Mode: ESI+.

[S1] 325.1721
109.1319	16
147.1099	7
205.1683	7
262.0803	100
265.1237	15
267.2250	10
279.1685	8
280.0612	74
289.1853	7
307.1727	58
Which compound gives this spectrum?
Ion formula C20H22FN2O+; adduct and structure open. A better scan would help confirm this. Retention time: 188 s.

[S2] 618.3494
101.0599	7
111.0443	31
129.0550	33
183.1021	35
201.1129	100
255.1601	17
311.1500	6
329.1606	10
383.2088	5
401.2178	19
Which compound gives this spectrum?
[M+NH4]+ of C30H48O12, probably (AA-BD)3 cyclic, O=C1CCCCC(=O)OCCCCOC(=O)CCCCC(=O)OCCCCOC(=O)CCCCC(=O)OCCCCO1. Class: Carboxylic acids and derivatives. Confidence 0.82. Retention time: 237 s.
Fragment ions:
401.2178 C20H33O8+
329.1606 C16H25O7+
311.1500 C16H23O6+
255.1601 C14H23O4+
201.1129 C10H17O4+
183.1021 C10H15O3+
129.0550 C6H9O3+
111.0443 C6H7O2+
101.0599 C5H9O2+
Possible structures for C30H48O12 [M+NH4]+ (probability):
(AA-BD)3 cyclic, O=C1CCCCC(=O)OCCCCOC(=O)CCCCC(=O)OCCCCOC(=O)CCCCC(=O)OCCCCO1, p=82%
other, p=18%

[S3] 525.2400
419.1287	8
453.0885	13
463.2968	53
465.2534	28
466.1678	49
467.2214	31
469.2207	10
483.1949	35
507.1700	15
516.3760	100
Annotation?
Losses from the precursor: C3H6 to 483.1949, C3H9N to 466.1678. Retention time: 268 s.

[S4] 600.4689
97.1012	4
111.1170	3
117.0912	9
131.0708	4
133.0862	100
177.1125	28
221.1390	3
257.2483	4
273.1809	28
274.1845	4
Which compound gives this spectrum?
[M+NH4]+ of C30H62O10; probably Polidocanol, CCCCCCCCCCCCOCCOCCOCCOCCOCCOCCOCCOCCOCCO or a near isomer. Class: Organooxygen compounds. Confidence 0.89. Retention time: 422 s.
Fragment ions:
177.1125 C8H17O4+
133.0862 C6H13O3+
131.0708 C6H11O3+
117.0912 C6H13O2+
97.1012 C7H13+
Possible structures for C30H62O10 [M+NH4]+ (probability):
Polidocanol, CCCCCCCCCCCCOCCOCCOCCOCCOCCOCCOCCOCCOCCO, p=89%
other, p=11%

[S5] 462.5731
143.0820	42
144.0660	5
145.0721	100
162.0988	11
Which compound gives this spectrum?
Small ions: 144.0660 C6H10NO3+, 143.0820 C6H11N2O2+. Retention time: 582 s.

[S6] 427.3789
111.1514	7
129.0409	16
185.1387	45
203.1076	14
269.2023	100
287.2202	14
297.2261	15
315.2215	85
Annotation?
Ion formula C26H51O4+; adduct and structure open. A better scan would help confirm this. Much of the strong signal is not assigned to this ion. Retention time: 940 s.

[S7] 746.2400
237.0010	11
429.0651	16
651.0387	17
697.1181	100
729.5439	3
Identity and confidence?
Reads as siloxane background ion. A better scan would help confirm this. Confidence 0.93. Retention time: 967 s.

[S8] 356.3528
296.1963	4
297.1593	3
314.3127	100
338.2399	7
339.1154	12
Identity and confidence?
Tentative composition C22H46NO2+. Much of the strong signal is not assigned to this ion. Retention time: 1011 s.

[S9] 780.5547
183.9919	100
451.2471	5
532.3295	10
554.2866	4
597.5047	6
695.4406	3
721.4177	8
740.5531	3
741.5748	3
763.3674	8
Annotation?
Tentative composition C44H79NO8P+. Class: Glycerophospholipids. Confidence 0.88. Retention time: 1038 s.
Fragment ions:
597.5047 C43H65O+
451.2471 C21H40O8P+
183.9919 C7H5O4P+•

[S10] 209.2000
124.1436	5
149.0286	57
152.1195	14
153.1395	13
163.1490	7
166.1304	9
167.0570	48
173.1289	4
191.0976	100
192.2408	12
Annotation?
Not annotated. Retention time: 1067 s.

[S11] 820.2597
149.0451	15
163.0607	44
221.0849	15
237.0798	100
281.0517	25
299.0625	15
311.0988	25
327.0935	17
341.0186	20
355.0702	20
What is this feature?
Small ions: 163.0607 C6H11O5+, 149.0451 C5H9O5+. Retention time: 1083 s.

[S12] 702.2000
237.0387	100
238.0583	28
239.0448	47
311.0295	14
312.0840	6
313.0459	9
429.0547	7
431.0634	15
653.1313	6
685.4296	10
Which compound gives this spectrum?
Unassigned. Retention time: 1164 s.

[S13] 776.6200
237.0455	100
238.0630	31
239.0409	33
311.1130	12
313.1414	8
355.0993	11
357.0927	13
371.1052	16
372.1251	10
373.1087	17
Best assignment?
Tentative composition C43H87NO8P+. A better scan would help confirm this. Retention time: 1252 s.

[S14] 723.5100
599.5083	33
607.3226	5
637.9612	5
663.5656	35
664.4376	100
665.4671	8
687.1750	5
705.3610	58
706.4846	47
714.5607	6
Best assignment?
Losses from the precursor: NH3 to 706.4846, C3H9N to 664.4376. Retention time: 1259 s.

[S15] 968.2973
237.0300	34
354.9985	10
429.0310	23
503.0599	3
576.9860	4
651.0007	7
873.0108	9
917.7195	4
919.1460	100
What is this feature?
Reads as siloxane background ion. A better scan would help confirm this. Confidence 0.93. Retention time: 1269 s.

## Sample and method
Acquired on: LTQ Velos ETD
Sample metadata: run type: pooled QC; method: lipidomics LC-MS/MS positive mode
Dataset: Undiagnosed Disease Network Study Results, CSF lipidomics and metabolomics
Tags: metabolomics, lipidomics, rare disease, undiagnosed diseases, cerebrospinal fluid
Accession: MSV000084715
